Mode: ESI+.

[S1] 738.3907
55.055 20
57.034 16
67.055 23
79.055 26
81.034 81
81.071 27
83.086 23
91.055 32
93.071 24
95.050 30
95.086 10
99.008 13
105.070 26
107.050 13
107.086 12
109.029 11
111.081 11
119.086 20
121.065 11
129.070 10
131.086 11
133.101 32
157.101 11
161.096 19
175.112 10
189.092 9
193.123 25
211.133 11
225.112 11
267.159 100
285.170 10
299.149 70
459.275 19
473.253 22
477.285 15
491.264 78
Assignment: Ion formula probably C34H60NO16+. Estimated probability 0.56. CE 27.5.
Peak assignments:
  m/z 299.149 C15H23O6+
  m/z 285.170 C15H25O5+
  m/z 267.159 C15H23O4+
  m/z 225.112 C12H17O4+
  m/z 211.133 C12H19O3+
  m/z 193.123 C12H17O2+
  m/z 189.092 C12H13O2+
  m/z 175.112 C12H15O+
  m/z 161.096 C11H13O+
  m/z 157.101 C12H13+
  m/z 133.101 C10H13+
  m/z 131.086 C10H11+
  m/z 129.070 C10H9+
  m/z 121.065 C8H9O+
  m/z 119.086 C9H11+
  m/z 111.081 C7H11O+
  m/z 109.029 C6H5O2+
  m/z 107.086 C8H11+
  m/z 107.050 C7H7O+
  m/z 105.070 C8H9+
  m/z 99.008 C4H3O3+
  m/z 95.086 C7H11+
  m/z 95.050 C6H7O+
  m/z 93.071 C7H9+
  m/z 91.055 C7H7+
  m/z 83.086 C6H11+
  m/z 81.071 C6H9+
  m/z 81.034 C5H5O+
  m/z 79.055 C6H7+
  m/z 67.055 C5H7+
  m/z 57.034 C3H5O+
  m/z 55.055 C4H7+

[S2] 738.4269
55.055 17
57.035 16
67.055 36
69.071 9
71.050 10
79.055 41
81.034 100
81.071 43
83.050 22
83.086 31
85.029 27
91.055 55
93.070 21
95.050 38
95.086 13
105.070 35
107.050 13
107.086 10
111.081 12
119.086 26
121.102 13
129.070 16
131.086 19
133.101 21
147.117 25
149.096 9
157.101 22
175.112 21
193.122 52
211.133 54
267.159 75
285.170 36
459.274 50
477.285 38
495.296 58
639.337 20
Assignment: Likely formula C35H60O15 ([M+NH4]+, ion C35H64NO15+). Estimated probability 0.75. CE 27.5.
Peak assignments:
  m/z 639.337 C33H51O12+
  m/z 285.170 C15H25O5+
  m/z 267.159 C15H23O4+
  m/z 211.133 C12H19O3+
  m/z 193.122 C12H17O2+
  m/z 175.112 C12H15O+
  m/z 157.101 C12H13+
  m/z 149.096 C10H13O+
  m/z 147.117 C11H15+
  m/z 133.101 C10H13+
  m/z 131.086 C10H11+
  m/z 129.070 C10H9+
  m/z 121.102 C9H13+
  m/z 119.086 C9H11+
  m/z 111.081 C7H11O+
  m/z 107.086 C8H11+
  m/z 107.050 C7H7O+
  m/z 105.070 C8H9+
  m/z 95.086 C7H11+
  m/z 95.050 C6H7O+
  m/z 93.070 C7H9+
  m/z 91.055 C7H7+
  m/z 85.029 C4H5O2+
  m/z 83.086 C6H11+
  m/z 83.050 C5H7O+
  m/z 81.071 C6H9+
  m/z 81.034 C5H5O+
  m/z 79.055 C6H7+
  m/z 71.050 C4H7O+
  m/z 69.071 C5H9+
  m/z 67.055 C5H7+
  m/z 57.035 C3H5O+
  m/z 55.055 C4H7+

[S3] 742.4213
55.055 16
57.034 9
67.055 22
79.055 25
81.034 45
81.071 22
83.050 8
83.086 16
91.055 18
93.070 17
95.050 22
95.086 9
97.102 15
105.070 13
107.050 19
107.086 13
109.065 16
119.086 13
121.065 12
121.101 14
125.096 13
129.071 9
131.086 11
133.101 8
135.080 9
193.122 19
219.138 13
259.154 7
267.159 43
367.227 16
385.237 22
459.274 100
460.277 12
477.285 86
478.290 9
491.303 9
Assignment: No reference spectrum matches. Candidate ion formulas, none certain: C38H66NO9P2+ 0.12. By mass alone: 135.080 C9H11O+, 133.101 C10H13+, 131.086 C10H11+, 129.071 C10H9+, 125.096 C8H13O+, 121.101 C9H13+, 121.065 C8H9O+, 119.086 C9H11+, 109.065 C7H9O+, 107.086 C8H11+, 107.050 C7H7O+, 105.070 C8H9+, 97.102 C7H13+, 95.086 C7H11+, 95.050 C6H7O+, 93.070 C7H9+, 91.055 C7H7+. Commonly read as 91.055 (benzyl or tropylium), though other structures fit. CE 27.5.

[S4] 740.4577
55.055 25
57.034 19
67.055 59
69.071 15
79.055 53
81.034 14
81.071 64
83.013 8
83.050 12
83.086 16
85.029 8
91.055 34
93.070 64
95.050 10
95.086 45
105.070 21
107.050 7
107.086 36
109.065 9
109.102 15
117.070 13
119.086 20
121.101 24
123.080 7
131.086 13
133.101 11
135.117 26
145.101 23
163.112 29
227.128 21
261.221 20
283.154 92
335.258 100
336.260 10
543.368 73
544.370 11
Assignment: Ion formula probably C39H66NO12+. Estimated probability 0.64. CE 27.5.
Peak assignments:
  m/z 543.368 C33H51O6+
  m/z 335.258 C21H35O3+
  m/z 283.154 C15H23O5+
  m/z 261.221 C18H29O+
  m/z 227.128 C12H19O4+
  m/z 163.112 C11H15O+
  m/z 145.101 C11H13+
  m/z 135.117 C10H15+
  m/z 133.101 C10H13+
  m/z 131.086 C10H11+
  m/z 123.080 C8H11O+
  m/z 121.101 C9H13+
  m/z 119.086 C9H11+
  m/z 117.070 C9H9+
  m/z 109.102 C8H13+
  m/z 109.065 C7H9O+
  m/z 107.086 C8H11+
  m/z 107.050 C7H7O+
  m/z 105.070 C8H9+
  m/z 95.086 C7H11+
  m/z 95.050 C6H7O+
  m/z 93.070 C7H9+
  m/z 91.055 C7H7+
  m/z 85.029 C4H5O2+
  m/z 83.086 C6H11+
  m/z 83.050 C5H7O+
  m/z 83.013 C4H3O2+
  m/z 81.071 C6H9+
  m/z 81.034 C5H5O+
  m/z 79.055 C6H7+
  m/z 69.071 C5H9+
  m/z 67.055 C5H7+
  m/z 57.034 C3H5O+
  m/z 55.055 C4H7+

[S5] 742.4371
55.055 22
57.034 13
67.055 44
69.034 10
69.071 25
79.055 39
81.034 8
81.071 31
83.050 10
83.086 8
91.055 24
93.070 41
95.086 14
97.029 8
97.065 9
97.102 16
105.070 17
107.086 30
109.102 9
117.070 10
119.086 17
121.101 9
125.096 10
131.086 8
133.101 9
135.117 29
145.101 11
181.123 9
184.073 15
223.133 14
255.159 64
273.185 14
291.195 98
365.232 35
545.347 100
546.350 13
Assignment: Likely formula C38H60O13 ([M+NH4]+, ion C38H64NO13+). Estimated probability 0.76. CE 27.5.
Peak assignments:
  m/z 545.347 C32H49O7+
  m/z 365.232 C21H33O5+
  m/z 291.195 C18H27O3+
  m/z 273.185 C18H25O2+
  m/z 255.159 C14H23O4+
  m/z 223.133 C13H19O3+
  m/z 184.073 C9H12O4+•
  m/z 181.123 C11H17O2+
  m/z 145.101 C11H13+
  m/z 135.117 C10H15+
  m/z 133.101 C10H13+
  m/z 131.086 C10H11+
  m/z 125.096 C8H13O+
  m/z 121.101 C9H13+
  m/z 119.086 C9H11+
  m/z 117.070 C9H9+
  m/z 109.102 C8H13+
  m/z 107.086 C8H11+
  m/z 105.070 C8H9+
  m/z 97.102 C7H13+
  m/z 97.065 C6H9O+
  m/z 97.029 C5H5O2+
  m/z 95.086 C7H11+
  m/z 93.070 C7H9+
  m/z 91.055 C7H7+
  m/z 83.086 C6H11+
  m/z 83.050 C5H7O+
  m/z 81.071 C6H9+
  m/z 81.034 C5H5O+
  m/z 79.055 C6H7+
  m/z 69.071 C5H9+
  m/z 69.034 C4H5O+
  m/z 67.055 C5H7+
  m/z 57.034 C3H5O+
  m/z 55.055 C4H7+

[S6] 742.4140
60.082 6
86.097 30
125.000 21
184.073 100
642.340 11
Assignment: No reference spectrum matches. Candidate ion formulas, none certain: C34H65NO14P+ 0.28. CE 27.5.

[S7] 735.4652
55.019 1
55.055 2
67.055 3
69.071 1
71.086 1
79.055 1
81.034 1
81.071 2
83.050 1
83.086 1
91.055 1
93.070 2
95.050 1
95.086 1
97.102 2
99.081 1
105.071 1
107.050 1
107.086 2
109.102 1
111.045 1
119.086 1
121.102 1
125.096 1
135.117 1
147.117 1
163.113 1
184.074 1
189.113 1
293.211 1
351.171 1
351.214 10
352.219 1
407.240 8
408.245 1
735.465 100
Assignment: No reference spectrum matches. No confident formula. By mass alone: 135.117 C10H15+, 125.096 C8H13O+, 121.102 C9H13+, 109.102 C8H13+, 107.086 C8H11+, 99.081 C6H11O+, 97.102 C7H13+, 95.086 C7H11+, 93.070 C7H9+. CE 27.5.

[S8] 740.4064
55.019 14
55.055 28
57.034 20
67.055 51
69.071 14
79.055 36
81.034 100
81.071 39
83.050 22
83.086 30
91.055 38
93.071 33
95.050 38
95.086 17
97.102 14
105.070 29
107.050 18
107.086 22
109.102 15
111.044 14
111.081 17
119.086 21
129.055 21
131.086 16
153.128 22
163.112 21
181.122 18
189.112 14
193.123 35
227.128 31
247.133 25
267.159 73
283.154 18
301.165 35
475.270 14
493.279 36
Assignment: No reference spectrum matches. No confident formula. By mass alone: 163.112 C11H15O+, 153.128 C10H17O+, 131.086 C10H11+, 129.055 C6H9O3+, 119.086 C9H11+, 111.081 C7H11O+, 111.044 C6H7O2+, 109.102 C8H13+, 107.086 C8H11+, 105.070 C8H9+, 97.102 C7H13+, 95.086 C7H11+. CE 27.5.

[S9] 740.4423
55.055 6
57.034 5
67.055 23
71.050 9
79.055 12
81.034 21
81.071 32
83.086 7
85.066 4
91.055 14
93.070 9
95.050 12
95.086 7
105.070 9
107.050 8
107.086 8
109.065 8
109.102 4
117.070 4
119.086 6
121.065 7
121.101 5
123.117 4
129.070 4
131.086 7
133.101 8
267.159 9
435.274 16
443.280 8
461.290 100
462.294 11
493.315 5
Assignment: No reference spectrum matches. No confident formula. By mass alone: 133.101 C10H13+, 131.086 C10H11+, 121.101 C9H13+, 121.065 C8H9O+, 119.086 C9H11+, 109.065 C7H9O+, 107.086 C8H11+, 107.050 C7H7O+, 105.070 C8H9+, 95.086 C7H11+, 95.050 C6H7O+, 93.070 C7H9+. CE 27.5.

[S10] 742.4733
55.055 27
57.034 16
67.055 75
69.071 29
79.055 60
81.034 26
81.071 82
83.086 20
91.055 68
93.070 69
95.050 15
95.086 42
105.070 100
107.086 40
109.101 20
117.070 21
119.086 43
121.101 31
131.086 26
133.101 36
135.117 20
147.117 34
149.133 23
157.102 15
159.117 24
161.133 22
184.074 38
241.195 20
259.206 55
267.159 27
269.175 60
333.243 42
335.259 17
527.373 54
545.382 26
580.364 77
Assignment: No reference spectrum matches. No confident formula. By mass alone: 161.133 C12H17+, 159.117 C12H15+, 157.102 C12H13+, 149.133 C11H17+, 147.117 C11H15+, 135.117 C10H15+, 133.101 C10H13+, 131.086 C10H11+, 121.101 C9H13+, 119.086 C9H11+, 117.070 C9H9+, 109.101 C8H13+, 107.086 C8H11+, 105.070 C8H9+, 95.086 C7H11+, 95.050 C6H7O+, 93.070 C7H9+, 91.055 C7H7+, 83.086 C6H11+. Commonly read as 91.055 (benzyl or tropylium), though other structures fit. CE 27.5.

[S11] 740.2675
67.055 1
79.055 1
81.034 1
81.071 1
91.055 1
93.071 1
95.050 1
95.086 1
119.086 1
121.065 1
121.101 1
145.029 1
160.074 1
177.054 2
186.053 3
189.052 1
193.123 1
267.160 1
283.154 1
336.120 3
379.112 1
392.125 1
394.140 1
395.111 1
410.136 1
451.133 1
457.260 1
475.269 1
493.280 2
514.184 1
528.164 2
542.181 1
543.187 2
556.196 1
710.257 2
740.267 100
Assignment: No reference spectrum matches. No confident formula. Losses from the precursor: CH2O to 710.257. By mass alone: 121.101 C9H13+, 121.065 C8H9O+, 119.086 C9H11+, 95.086 C7H11+, 79.055 C6H7+. CE 27.5.

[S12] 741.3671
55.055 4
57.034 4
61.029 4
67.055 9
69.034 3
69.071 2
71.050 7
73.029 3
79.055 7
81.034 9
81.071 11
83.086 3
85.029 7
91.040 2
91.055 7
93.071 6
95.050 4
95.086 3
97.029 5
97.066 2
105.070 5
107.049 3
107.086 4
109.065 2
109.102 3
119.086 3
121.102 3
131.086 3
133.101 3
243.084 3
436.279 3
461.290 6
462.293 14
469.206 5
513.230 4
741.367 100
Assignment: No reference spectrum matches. No confident formula. By mass alone: 133.101 C10H13+, 131.086 C10H11+, 119.086 C9H11+, 109.102 C8H13+, 109.065 C7H9O+, 107.086 C8H11+, 107.049 C7H7O+, 105.070 C8H9+, 97.029 C5H5O2+, 95.086 C7H11+, 95.050 C6H7O+. CE 27.5.

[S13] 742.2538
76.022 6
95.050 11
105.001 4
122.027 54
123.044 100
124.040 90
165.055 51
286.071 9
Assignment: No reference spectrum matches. No confident formula. By mass alone: 124.040 C6H6NO2+, 123.044 C7H7O2+, 95.050 C6H7O+. CE 27.5.

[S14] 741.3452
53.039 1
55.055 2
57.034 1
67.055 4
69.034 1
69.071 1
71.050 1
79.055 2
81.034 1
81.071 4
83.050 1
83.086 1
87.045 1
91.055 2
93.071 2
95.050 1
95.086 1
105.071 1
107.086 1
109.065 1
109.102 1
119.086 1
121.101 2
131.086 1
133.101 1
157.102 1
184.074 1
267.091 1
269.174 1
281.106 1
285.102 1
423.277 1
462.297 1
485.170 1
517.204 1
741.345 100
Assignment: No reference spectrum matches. No confident formula. By mass alone: 157.102 C12H13+, 133.101 C10H13+, 131.086 C10H11+, 121.101 C9H13+, 119.086 C9H11+, 109.102 C8H13+, 109.065 C7H9O+, 107.086 C8H11+, 91.055 C7H7+. Commonly read as 91.055 (benzyl or tropylium), though other structures fit. CE 27.5.

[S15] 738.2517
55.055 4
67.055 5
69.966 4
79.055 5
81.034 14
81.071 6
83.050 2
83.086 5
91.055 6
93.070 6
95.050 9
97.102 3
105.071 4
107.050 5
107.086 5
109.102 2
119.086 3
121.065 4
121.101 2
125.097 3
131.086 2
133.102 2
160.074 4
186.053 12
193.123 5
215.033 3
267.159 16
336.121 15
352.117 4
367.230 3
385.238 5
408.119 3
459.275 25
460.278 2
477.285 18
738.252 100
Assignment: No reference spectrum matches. No confident formula. By mass alone: 133.102 C10H13+, 131.086 C10H11+, 125.097 C8H13O+, 121.101 C9H13+, 121.065 C8H9O+, 119.086 C9H11+, 109.102 C8H13+, 107.086 C8H11+, 97.102 C7H13+, 95.050 C6H7O+, 93.070 C7H9+, 91.055 C7H7+, 83.086 C6H11+, 81.071 C6H9+. Commonly read as 91.055 (benzyl or tropylium), though other structures fit. CE 27.5.

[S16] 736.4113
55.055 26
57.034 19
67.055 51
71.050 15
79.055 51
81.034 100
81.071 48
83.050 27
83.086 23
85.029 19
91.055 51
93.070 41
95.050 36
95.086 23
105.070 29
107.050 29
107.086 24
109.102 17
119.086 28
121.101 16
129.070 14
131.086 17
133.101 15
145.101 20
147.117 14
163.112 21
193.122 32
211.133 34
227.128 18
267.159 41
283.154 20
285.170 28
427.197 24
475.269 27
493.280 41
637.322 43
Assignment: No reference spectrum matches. No confident formula. By mass alone: 163.112 C11H15O+, 147.117 C11H15+, 145.101 C11H13+, 133.101 C10H13+, 131.086 C10H11+, 129.070 C10H9+, 121.101 C9H13+, 119.086 C9H11+, 109.102 C8H13+, 107.086 C8H11+, 107.050 C7H7O+, 105.070 C8H9+, 95.086 C7H11+, 95.050 C6H7O+, 93.070 C7H9+, 91.055 C7H7+. Commonly read as 91.055 (benzyl or tropylium), though other structures fit. CE 27.5.

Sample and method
Study organism: Persicaria chinensis
Instrument: Q Exactive
Study: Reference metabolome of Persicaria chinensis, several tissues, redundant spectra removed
